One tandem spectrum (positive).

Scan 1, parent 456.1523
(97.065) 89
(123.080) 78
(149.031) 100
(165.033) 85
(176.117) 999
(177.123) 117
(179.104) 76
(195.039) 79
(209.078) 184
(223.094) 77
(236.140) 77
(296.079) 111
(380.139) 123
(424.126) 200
Low-mass fragments fit 97.065 C6H9O+. tR 200 s.

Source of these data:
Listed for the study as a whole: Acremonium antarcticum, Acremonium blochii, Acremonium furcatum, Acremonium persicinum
MS platform: impact HD
Preparation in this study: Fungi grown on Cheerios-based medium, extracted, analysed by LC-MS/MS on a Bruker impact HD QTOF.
Sample metadata: medium: Cheerios-based medium; method: LC-MS/MS, Bruker impact HD
Study: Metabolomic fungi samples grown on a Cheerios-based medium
Keywords: Metabolomic, fungi, Microbes, Cheerios
Repository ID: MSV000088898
